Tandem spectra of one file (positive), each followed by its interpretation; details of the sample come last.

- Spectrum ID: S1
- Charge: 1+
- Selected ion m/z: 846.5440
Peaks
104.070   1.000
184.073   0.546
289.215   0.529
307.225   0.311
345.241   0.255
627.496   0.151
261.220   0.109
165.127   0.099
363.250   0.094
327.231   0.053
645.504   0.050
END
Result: Fragments with one fitting formula: 165.127 C11H17O+, 104.070 C4H10NO2+. Observed at 1343 s.

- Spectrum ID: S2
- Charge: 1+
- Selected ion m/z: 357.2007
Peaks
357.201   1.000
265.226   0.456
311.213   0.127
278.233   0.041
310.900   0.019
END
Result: Ranked ion formulas (unconfirmed): C17H29N2O6+, score 0.08. Observed at 1330 s.

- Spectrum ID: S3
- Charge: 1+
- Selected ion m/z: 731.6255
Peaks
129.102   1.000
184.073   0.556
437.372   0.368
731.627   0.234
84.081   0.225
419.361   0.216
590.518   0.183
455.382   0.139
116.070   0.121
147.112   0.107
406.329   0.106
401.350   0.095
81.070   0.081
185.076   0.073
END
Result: Fragments with one fitting formula: 147.112 C6H15N2O2+, 129.102 C6H13N2O+, 116.070 C5H10NO2+, 84.081 C5H10N+, 81.070 C6H9+. Often a marker: 84.081 (lysine or pipecolate immonium); isomers are possible. Observed at 1424 s.

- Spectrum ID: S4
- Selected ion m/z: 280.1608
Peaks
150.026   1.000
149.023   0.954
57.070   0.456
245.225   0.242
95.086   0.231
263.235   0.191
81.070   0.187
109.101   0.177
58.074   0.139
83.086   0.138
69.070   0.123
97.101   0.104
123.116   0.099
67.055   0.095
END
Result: Composition C16H23O4+; not identified further. The selected precursor is its M+1 isotope peak. Observed at 1279 s.

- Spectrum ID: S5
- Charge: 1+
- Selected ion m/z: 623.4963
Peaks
129.102   1.000 C6H13N2O+
115.086   0.542 C5H11N2O+
437.372   0.498 C26H49N2O3+ loss of C10H18O3
623.495   0.411 precursor
84.081   0.258 C5H10N+
419.361   0.226 C26H47N2O2+
145.060   0.208 C5H9N2O3+
184.072   0.191 C9H12O4+•
116.071   0.168 C5H10NO2+
70.065   0.166 C4H8N+
455.381   0.158
406.331   0.152 C25H44NO3+
401.351   0.114 C26H45N2O+
81.070   0.099 C6H9+
END
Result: Best ion formula, uncertain: C36H67N2O6+. Observed at 1428 s.

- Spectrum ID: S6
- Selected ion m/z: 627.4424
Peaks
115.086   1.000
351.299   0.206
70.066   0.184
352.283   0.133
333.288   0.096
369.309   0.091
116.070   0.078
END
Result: Best ion formula, uncertain: C33H65NNaO6S+. The selected precursor is its M+1 isotope peak. Observed at 1320 s.

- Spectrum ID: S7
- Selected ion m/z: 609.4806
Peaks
266.247   1.000 C17H32NO+
294.242   0.589 C18H32NO2+
237.221   0.434 C16H29O+
115.086   0.373 C5H11N2O+
351.236   0.359
350.234   0.346
332.223   0.342 C23H28N2+•
312.254   0.305 C18H34NO3+
90.055   0.304 C3H8NO2+
333.228   0.289 C20H31NO3+•
147.076   0.209 C5H11N2O3+
124.007   0.206
109.101   0.195 C8H13+
97.101   0.190 C7H13+
END
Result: Best ion formula, uncertain: C35H65N2O6+. This ion alone may not settle the call. Observed at 1277 s.

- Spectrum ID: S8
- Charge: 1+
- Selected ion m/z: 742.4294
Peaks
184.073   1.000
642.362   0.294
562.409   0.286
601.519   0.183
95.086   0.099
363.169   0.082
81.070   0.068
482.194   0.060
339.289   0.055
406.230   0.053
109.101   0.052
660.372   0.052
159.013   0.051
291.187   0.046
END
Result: Fragments with one fitting formula: 109.101 C8H13+, 95.086 C7H11+, 81.070 C6H9+. Observed at 1412 s.

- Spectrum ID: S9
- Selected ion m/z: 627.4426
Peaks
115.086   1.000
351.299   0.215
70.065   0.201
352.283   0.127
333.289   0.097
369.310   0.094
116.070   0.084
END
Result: Best ion formula, uncertain: C33H65NNaO6S+. The selected precursor is its M+1 isotope peak. Observed at 1293 s.

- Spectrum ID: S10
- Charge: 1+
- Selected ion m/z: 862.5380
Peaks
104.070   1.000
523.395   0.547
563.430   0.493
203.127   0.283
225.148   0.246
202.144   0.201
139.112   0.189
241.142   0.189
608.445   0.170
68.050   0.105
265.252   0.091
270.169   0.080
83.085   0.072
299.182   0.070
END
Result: Fragments with one fitting formula: 139.112 C9H15O+, 104.070 C4H10NO2+, 83.085 C6H11+. Observed at 1287 s.

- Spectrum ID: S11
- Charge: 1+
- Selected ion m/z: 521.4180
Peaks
81.070   1.000 C6H9+
95.086   0.966 C7H11+
69.070   0.489 C5H9+
67.055   0.424 C5H7+
83.086   0.371 C6H11+
109.101   0.306 C8H13+
121.101   0.276 C9H13+
97.101   0.275 C7H13+
57.070   0.266 C4H9+
147.116   0.246 C11H15+
123.116   0.211 C9H15+
85.065   0.200 C5H9O+
521.419   0.192 precursor
71.086   0.184 C5H11+
END
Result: Best ion formula, uncertain: C32H57O5+. Observed at 1323 s.

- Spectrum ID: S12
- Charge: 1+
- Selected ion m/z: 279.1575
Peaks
149.023   1.000 C8H5O3+ loss of C8H18O
57.070   0.064 C4H9+
END
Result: [M+H]+ of C16H22O4; a weak lead is Dibutyl phthalate, CCCCOC(=O)c1ccccc1C(=O)OCCCC or something close to it. Likely class: Benzene and substituted derivatives. Observed at 1366 s.
Candidates for C16H22O4 [M+H]+, with the chance of each: Dibutyl phthalate, CCCCOC(=O)c1ccccc1C(=O)OCCCC 0.41 | Diisobutyl phthalate, CC(C)COC(=O)c1ccccc1C(=O)OCC(C)C 0.10 | Octyl hydrogen phthalate, CCCCCCCCOC(=O)c1ccccc1C(=O)O 0.08 | MEHP, CCCCC(CC)COC(=O)c1ccccc1C(=O)O 0.04 | something else 0.37

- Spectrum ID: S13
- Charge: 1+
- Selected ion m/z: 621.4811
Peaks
145.060   1.000 C5H9N2O3+
381.273   0.279
399.285   0.138 C21H39N2O5+
184.073   0.104 C9H12O4+•
89.060   0.061
END
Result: Best ion formula, uncertain: C36H65N2O6+. This ion alone may not settle the call. Observed at 1273 s.

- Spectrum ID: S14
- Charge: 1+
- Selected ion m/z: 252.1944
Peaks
98.984   1.000
117.069   0.565 C9H9+ loss of C6H17NO2
121.101   0.523 C9H13+ loss of C6H13NO2
91.054   0.433 C7H7+ loss of C8H19NO2
131.085   0.411 C10H11+ loss of C5H15NO2
93.070   0.344 C7H9+ loss of C8H17NO2
133.101   0.342 C10H13+ loss of C5H13NO2
59.050   0.294 C3H7O+ loss of C12H19NO
199.148   0.291 C15H19+ loss of 2 H2O + NH3
95.086   0.279 C7H11+ loss of C8H15NO2
235.168   0.264 C15H23O2+ loss of NH3
119.085   0.243 C9H11+ loss of C6H15NO2
107.085   0.225 C8H11+ loss of C7H15NO2
217.158   0.224 C15H21O+ loss of H2O + NH3
END
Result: Composition C15H26NO2+; not identified further. Observed at 1305 s.

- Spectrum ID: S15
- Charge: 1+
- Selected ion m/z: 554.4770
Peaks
76.040   1.000 C2H6NO2+
312.288   0.886 C19H38NO2+
312.252   0.310 C18H34NO3+
237.220   0.204
135.116   0.126 C10H15+
83.086   0.116 C6H11+
219.210   0.113 C16H27+
92.071   0.111 C3H10NO2+
97.101   0.109 C7H13+
74.060   0.108 C3H8NO+
121.101   0.103 C9H13+
81.070   0.085 C6H9+
95.086   0.078 C7H11+
69.070   0.072 C5H9+
END
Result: [M+H]+ of C33H63NO5; a weak lead is CC(C)CCCCCCCCCCCC(=O)OC(CCCCCCCCCCC(C)C)CC(=O)NCC(=O)O or something close to it. Likely class: Carboxylic acids and derivatives. Observed at 1368 s.
Candidates for C33H63NO5 [M+H]+, with the chance of each: CC(C)CCCCCCCCCCCC(=O)OC(CCCCCCCCCCC(C)C)CC(=O)NCC(=O)O 0.09 | Topostin B-553, CCCCCCCCCCCCCC(CC(=O)NCC(=O)O)OC(=O)CCCCCCCCCCCC(C)C 0.09 | something else 0.82

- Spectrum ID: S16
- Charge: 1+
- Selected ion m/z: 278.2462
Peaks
261.220   1.000 C18H29O+ loss of NH3
81.070   0.719 C6H9+ loss of C12H23NO
95.086   0.682 C7H11+ loss of C11H21NO
109.101   0.540 C8H13+ loss of C10H19NO
243.210   0.383 C18H27+ loss of H2O + NH3
123.117   0.347 C9H15+ loss of C9H17NO
278.247   0.329 precursor
67.055   0.303 C5H7+
163.148   0.279 C12H19+ loss of C6H13NO
135.116   0.267 C10H15+ loss of C8H17NO
121.101   0.251 C9H13+ loss of C9H19NO
149.132   0.244 C11H17+ loss of C7H15NO
137.132   0.229 C10H17+ loss of C8H15NO
173.131   0.160
END
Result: Probably FA 18:3 amide, C18H31NO, as [M+H]+. Observed at 1324 s.

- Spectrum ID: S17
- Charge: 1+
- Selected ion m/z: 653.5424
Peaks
115.086   1.000 C5H11N2O+
70.065   0.212 C4H8N+
365.315   0.107 C22H41N2O2+
116.070   0.095 C5H10NO2+
377.314   0.080
END
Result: Ion C38H73N2O6+, likely [M+H]+ of C38H72N2O6; structure open. Likely class: Carboxylic acids and derivatives. Observed at 1303 s.
Candidates for C38H72N2O6 [M+H]+, with the chance of each: CC(C)CCCCCCCCCCCC(CC(=O)NC(CCCN)C(=O)O)OC(=O)CC(=O)CCCCCCCCCCC(C)C (in silico) 0.15 | something else 0.85

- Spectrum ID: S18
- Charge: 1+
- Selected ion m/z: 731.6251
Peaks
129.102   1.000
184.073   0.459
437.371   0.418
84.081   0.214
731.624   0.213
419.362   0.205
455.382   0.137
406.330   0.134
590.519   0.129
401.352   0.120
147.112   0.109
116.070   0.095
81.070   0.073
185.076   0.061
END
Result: Fragments with one fitting formula: 129.102 C6H13N2O+, 116.070 C5H10NO2+, 84.081 C5H10N+, 81.070 C6H9+. Often a marker: 84.081 (lysine or pipecolate immonium); isomers are possible. Observed at 1361 s.

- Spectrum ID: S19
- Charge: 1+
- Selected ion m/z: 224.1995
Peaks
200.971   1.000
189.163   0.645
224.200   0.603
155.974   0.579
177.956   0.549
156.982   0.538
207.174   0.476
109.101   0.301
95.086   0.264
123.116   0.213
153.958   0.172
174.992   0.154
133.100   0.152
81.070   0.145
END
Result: Composition C14H26NO+; not identified further. Much of the strong signal is not assigned to this ion. Observed at 1381 s.

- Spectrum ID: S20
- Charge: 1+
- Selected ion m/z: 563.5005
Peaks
95.086   1.000 C7H11+
57.070   0.615 C4H9+
81.070   0.594 C6H9+
109.101   0.576 C8H13+
69.070   0.541 C5H9+
83.086   0.474 C6H11+
97.101   0.459 C7H13+
71.086   0.416 C5H11+
67.055   0.410 C5H7+
121.101   0.387 C9H13+
123.116   0.345 C9H15+
135.116   0.314 C10H15+
299.256   0.301 C18H35O3+
85.101   0.298 C6H13+
END
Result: Ion C36H67O4+, likely [M+H-H2O]+ of C36H68O5; structure open. Likely class: Glycerolipids. Observed at 1305 s.

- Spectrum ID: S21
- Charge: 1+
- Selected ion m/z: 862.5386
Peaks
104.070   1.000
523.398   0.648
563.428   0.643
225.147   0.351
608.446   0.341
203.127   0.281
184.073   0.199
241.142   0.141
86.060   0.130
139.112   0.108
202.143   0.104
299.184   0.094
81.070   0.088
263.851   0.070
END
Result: Fragments with one fitting formula: 139.112 C9H15O+, 104.070 C4H10NO2+, 86.060 C4H8NO+, 81.070 C6H9+. Observed at 1310 s.

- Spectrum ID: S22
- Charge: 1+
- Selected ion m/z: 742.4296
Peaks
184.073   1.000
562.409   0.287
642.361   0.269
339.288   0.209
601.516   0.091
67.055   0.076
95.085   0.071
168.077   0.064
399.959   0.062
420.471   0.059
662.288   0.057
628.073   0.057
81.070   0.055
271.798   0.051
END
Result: Fragments with one fitting formula: 95.085 C7H11+, 81.070 C6H9+, 67.055 C5H7+. Ranked ion formulas (unconfirmed): C36H65NNaO13+, score 0.16. Observed at 1365 s.

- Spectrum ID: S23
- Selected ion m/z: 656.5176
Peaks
129.102   1.000 C6H13N2O+
84.081   0.622 C5H10N+
398.344   0.523
397.341   0.373 C23H45N2O3+
115.086   0.350 C5H11N2O+
147.112   0.249 C6H15N2O2+
130.086   0.234 C6H12NO2+
130.105   0.179
380.333   0.118
85.084   0.099
145.060   0.088 C5H9N2O3+
70.065   0.084 C4H8N+
416.354   0.078
379.328   0.077
END
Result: Best ion formula, uncertain: C36H70N3O7+. This ion alone may not settle the call. Observed at 1341 s.

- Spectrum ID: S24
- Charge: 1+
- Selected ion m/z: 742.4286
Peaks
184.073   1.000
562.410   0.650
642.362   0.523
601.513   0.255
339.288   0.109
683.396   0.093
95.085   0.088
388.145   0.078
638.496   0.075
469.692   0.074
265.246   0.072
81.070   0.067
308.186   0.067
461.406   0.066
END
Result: Fragments with one fitting formula: 95.085 C7H11+, 81.070 C6H9+. Observed at 1336 s.

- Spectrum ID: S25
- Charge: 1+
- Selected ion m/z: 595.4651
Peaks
115.086   1.000 C5H11N2O+
70.065   0.243 C4H8N+
405.346   0.217 C25H45N2O2+ loss of C9H18O4
406.330   0.124 C25H44NO3+ loss of C9H19NO3
423.357   0.112 C25H47N2O3+ loss of C9H16O3
387.335   0.097 C25H43N2O+
291.267   0.082 C20H35O+
116.070   0.071 C5H10NO2+
577.454   0.057
184.072   0.055
109.101   0.041 C8H13+
END
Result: Ion C34H63N2O6+, likely [M+H]+ of C34H62N2O6; structure open. Observed at 1352 s.

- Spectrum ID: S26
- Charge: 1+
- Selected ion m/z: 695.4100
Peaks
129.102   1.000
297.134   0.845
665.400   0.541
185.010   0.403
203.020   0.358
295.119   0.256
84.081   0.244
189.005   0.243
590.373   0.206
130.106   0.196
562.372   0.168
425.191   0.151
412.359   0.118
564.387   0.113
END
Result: Fragments with one fitting formula: 129.102 C6H13N2O+, 84.081 C5H10N+. Often a marker: 84.081 (lysine or pipecolate immonium); isomers are possible. Observed at 1380 s.

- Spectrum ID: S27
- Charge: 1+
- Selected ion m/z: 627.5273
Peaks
115.086   1.000 C5H11N2O+
70.065   0.261 C4H8N+
529.476   0.211
351.300   0.210 C21H39N2O2+
145.060   0.189 C5H9N2O3+
252.231   0.150 C16H30NO+
106.050   0.136 C3H8NO3+
352.283   0.123 C21H38NO3+
333.289   0.095 C21H37N2O+
369.311   0.094 C21H41N2O3+
223.205   0.090 C15H27O+
367.257   0.089
116.070   0.084 C5H10NO2+
280.226   0.074 C17H30NO2+
END
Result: Ion C36H71N2O6+, likely [M+H]+ of C36H70N2O6; structure open. Observed at 1428 s.

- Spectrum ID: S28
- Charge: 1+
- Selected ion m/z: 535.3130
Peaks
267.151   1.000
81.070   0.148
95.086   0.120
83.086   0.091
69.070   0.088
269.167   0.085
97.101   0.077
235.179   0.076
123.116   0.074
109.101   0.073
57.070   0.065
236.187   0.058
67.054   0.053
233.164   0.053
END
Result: Fragments with one fitting formula: 123.116 C9H15+, 109.101 C8H13+, 97.101 C7H13+, 95.086 C7H11+, 83.086 C6H11+, 81.070 C6H9+, 69.070 C5H9+, 67.054 C5H7+. Observed at 1417 s.

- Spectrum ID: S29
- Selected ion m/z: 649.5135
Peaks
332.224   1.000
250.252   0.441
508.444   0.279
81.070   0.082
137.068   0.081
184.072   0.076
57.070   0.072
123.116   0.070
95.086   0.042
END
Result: Fragments with one fitting formula: 123.116 C9H15+, 81.070 C6H9+, 57.070 C4H9+. Observed at 1278 s.

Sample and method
Source: Leeuwenhoekiella aequorea
Instrument: Q Exactive Plus
Preparation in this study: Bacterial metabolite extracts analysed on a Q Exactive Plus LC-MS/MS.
Material: bacterial metabolite extract
Setting: Wadden Sea isolate
Project: microbeMASST submission MPI Bremen
